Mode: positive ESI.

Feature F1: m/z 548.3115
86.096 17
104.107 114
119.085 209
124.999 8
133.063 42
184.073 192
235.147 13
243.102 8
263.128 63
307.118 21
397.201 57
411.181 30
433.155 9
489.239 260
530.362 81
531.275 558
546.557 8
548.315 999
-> By mass alone: 119.085 C9H11+, 104.107 C5H14NO+. Commonly read as 104.107 (choline), though other structures fit. tR 2.0 min.

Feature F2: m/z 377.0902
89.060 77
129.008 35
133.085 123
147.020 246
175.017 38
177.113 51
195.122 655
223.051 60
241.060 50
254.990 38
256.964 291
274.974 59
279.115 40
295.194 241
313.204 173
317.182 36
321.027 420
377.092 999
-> Probably not a sample metabolite as such: iron adduct ion, FeC17H23NO5+. (p = 0.82). tR 2.2 min.

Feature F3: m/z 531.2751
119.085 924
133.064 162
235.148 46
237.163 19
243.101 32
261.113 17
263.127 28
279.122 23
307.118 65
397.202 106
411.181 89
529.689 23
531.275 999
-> By mass alone: 119.085 C9H11+. Candidate ion formulas, none certain: C33H39O6+ (95% of fragment height). tR 2.0 min.

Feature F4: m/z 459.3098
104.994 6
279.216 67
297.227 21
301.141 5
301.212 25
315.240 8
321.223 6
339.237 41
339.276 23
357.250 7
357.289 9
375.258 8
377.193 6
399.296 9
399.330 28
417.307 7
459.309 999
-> Ion formula probably C23H48KO6+. This ion alone may not settle the call. tR 2.2 min.

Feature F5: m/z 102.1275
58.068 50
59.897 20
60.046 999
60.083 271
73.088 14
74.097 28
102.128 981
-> Ion formula probably C6H16N+. tR 2.1 min.

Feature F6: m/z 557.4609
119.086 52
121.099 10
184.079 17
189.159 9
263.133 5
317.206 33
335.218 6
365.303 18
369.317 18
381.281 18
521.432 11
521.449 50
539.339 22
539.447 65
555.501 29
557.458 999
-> Ion formula probably C36H61O4+. tR 2.0 min.

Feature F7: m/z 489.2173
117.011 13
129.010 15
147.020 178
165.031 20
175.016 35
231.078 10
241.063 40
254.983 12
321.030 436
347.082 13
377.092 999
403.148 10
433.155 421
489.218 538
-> Ion formula probably C23H39O7P2+. This ion alone may not settle the call. (p = 0.79). tR 2.1 min.
Peaks: 147.020: C5H8O3P+ | 321.030: C11H15O7P2+ loss of C12H24 | 377.092: C15H23O7P2+ loss of C8H16 | 433.155: C19H31O7P2+ loss of C4H8 | 489.218: C23H39O7P2+ precursor

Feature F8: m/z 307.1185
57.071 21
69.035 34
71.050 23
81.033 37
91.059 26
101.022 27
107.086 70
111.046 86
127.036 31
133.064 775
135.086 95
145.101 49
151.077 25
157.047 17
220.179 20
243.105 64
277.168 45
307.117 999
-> The ion is C16H19O6+. A better scan would help confirm this. (p = 0.95). tR 2.1 min.
Peaks: 81.033: C5H5O+ | 107.086: C8H11+ | 133.064: C9H9O+ loss of C7H10O5 | 145.101: C11H13+ loss of C5H6O6 | 307.117: C16H19O6+ precursor

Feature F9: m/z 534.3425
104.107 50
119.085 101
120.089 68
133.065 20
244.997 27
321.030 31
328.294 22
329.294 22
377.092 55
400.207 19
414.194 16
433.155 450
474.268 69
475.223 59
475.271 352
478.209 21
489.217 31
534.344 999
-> By mass alone: 119.085 C9H11+, 104.107 C5H14NO+. tR 2.1 min.

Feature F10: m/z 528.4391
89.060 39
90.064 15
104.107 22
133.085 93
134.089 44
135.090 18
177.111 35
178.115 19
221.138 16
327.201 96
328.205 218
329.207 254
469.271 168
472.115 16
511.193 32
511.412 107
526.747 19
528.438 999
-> Ion formula probably C27H60NO8+. What was isolated is the M+2 isotope of that ion. tR 2.1 min.

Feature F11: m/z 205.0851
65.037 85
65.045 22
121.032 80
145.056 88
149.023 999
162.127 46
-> [M+H-H2O]+ of C12H14O4; probably Monobutyl phthalate, CCCCOC(=O)c1ccccc1C(=O)O or a near isomer. Class: Benzene and substituted derivatives. (p = 0.85). tR 2.1 min.
Candidates for C12H14O4 [M+H-H2O]+, with the chance of each: Monobutyl phthalate, CCCCOC(=O)c1ccccc1C(=O)O: 0.44 | not listed: 0.56
Peaks: 65.037: C5H5+ loss of C7H8O3 | 149.023: C8H5O3+ loss of C4H8

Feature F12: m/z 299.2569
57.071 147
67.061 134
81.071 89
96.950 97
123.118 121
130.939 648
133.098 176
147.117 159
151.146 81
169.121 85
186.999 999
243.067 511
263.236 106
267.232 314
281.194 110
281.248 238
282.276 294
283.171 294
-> Ion formula probably C18H35O3+. This ion alone may not settle the call. Much of the strong signal is not assigned to this ion. tR 2.0 min.

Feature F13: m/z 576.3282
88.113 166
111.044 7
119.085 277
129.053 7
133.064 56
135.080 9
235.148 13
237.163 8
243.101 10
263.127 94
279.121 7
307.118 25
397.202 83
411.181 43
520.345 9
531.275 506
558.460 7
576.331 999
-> By mass alone: 119.085 C9H11+, 88.113 C5H14N+. tR 2.1 min.

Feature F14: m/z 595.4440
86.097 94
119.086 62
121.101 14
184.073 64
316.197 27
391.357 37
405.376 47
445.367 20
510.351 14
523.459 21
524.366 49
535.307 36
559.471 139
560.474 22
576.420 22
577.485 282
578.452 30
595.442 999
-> By mass alone: 119.086 C9H11+, 86.097 C5H12N+. tR 2.1 min.

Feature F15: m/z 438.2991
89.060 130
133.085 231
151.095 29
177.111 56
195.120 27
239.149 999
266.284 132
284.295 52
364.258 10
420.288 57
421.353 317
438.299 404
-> Ion formula probably C21H45NO6P+. tR 2.0 min.

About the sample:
Run type: pooled QC
Project: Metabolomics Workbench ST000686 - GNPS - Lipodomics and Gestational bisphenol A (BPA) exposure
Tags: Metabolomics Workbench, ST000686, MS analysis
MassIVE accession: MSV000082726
